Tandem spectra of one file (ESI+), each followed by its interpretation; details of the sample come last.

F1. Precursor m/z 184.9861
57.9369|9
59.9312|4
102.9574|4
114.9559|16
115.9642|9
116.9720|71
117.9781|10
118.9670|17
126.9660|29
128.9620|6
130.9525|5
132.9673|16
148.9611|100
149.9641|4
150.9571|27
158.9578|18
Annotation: Reads as inorganic or metal-containing ion. Estimated probability 0.80. Elutes at 671 s.

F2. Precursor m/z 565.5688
281.2948|13 [C18H37N2+]
282.2798|100 [C18H36NO+]
283.2853|9
299.3054|25 [C18H39N2O+]
300.3087|4
309.3293|17
310.3128|81
311.3156|27
327.3388|19 [C20H43N2O+]
328.3428|6
563.3768|4
565.5703|10 [C36H73N2O2+ precursor]
Annotation: Likely N-[2-(hexadecanoylamino)ethyl]octadecanamide, CCCCCCCCCCCCCCCCCC(=O)NCCNC(=O)CCCCCCCCCCCCCCC or a close isomer (C36H72N2O2, [M+H]+). Class: Fatty Acyls. Estimated probability 0.73. Elutes at 564 s.
Possible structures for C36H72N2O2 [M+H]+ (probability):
N-[2-(hexadecanoylamino)ethyl]octadecanamide, CCCCCCCCCCCCCCCCCC(=O)NCCNC(=O)CCCCCCCCCCCCCCC 0.73
none of these 0.27

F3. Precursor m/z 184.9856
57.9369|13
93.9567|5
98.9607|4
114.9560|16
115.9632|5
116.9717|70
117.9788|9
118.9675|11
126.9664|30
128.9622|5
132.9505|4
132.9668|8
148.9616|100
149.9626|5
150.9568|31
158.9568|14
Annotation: Reads as inorganic or metal-containing ion. Estimated probability 0.80. Elutes at 704 s.

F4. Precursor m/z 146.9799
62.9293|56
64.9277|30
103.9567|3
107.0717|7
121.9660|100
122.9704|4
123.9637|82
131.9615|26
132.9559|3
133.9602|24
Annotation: Reads as inorganic or metal-containing ion. Estimated probability 0.80. Elutes at 726 s.

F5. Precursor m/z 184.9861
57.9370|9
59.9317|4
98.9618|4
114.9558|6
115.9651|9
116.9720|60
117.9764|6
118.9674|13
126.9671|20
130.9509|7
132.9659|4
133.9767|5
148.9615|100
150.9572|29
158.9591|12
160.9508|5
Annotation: Reads as inorganic or metal-containing ion. Estimated probability 0.80. Elutes at 640 s.

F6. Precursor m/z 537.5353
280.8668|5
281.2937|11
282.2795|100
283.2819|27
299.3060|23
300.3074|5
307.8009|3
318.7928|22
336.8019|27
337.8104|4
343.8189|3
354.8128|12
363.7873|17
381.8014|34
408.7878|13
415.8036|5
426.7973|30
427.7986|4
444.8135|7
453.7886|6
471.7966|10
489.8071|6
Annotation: Tentatively N-[2-(hexadecanoylamino)ethyl]hexadecanamide, CCCCCCCCCCCCCCCC(=O)NCCNC(=O)CCCCCCCCCCCCCCC or a related isomer (C34H68N2O2, [M+H]+). Much of the strong signal is not assigned to this ion. Elutes at 682 s.

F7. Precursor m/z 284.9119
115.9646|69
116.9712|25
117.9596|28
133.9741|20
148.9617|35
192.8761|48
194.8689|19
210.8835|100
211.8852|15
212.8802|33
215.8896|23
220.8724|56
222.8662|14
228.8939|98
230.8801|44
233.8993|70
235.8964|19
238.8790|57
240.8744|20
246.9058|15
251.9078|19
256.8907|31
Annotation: Reads as inorganic or metal-containing ion. Estimated probability 0.80. Elutes at 662 s.

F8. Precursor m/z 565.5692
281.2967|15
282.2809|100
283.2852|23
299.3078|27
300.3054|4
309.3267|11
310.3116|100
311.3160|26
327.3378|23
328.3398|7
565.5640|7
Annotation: Ion formula C36H73N2O2+; adduct and structure open. Elutes at 564 s.

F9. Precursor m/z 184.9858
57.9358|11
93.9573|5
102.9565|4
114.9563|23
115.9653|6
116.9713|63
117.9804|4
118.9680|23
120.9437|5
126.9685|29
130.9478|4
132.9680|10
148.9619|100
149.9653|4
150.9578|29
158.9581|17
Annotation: Reads as inorganic or metal-containing ion. Estimated probability 0.80. Elutes at 642 s.

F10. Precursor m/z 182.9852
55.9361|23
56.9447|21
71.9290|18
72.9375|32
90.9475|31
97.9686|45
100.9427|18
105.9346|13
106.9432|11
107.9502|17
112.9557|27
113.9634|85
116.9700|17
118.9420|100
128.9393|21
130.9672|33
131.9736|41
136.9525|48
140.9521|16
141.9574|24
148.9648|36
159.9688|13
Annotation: Reads as inorganic or metal-containing ion. Estimated probability 0.80. Elutes at 747 s.

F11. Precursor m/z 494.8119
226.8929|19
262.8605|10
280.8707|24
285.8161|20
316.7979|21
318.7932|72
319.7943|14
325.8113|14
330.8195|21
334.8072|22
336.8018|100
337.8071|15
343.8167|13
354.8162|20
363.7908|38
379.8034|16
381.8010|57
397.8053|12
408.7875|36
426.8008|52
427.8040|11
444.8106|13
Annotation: Reads as inorganic or metal-containing ion. Estimated probability 0.80. Elutes at 653 s.

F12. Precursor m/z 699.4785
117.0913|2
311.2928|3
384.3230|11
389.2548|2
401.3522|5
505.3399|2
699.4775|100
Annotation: Candidate ion formulas, none certain: C35H72O11P+, score 0.08. Elutes at 546 s.

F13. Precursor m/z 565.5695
281.2942|11 [C18H37N2+]
282.2802|100 [C18H36NO+]
283.2839|19
299.3060|24 [C18H39N2O+]
300.3089|4
309.3275|16 [C20H41N2+]
310.3123|99
311.3147|21
312.3208|3
327.3384|21 [C20H43N2O+]
328.3400|7
565.5677|8 [C36H73N2O2+ precursor]
Annotation: Likely N-[2-(hexadecanoylamino)ethyl]octadecanamide, CCCCCCCCCCCCCCCCCC(=O)NCCNC(=O)CCCCCCCCCCCCCCC or a close isomer (C36H72N2O2, [M+H]+). Class: Fatty Acyls. Estimated probability 0.73. Elutes at 569 s.
Possible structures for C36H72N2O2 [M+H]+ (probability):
N-[2-(hexadecanoylamino)ethyl]octadecanamide, CCCCCCCCCCCCCCCCCC(=O)NCCNC(=O)CCCCCCCCCCCCCCC 0.73
none of these 0.27

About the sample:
Organism or sample type: Mus musculus
Mass spectrometer: impact
Preparation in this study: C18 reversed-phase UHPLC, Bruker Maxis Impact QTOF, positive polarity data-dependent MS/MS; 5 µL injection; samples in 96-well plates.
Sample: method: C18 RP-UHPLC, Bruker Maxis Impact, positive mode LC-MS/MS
Tags: GNPS, Metabolomics, mus musculus
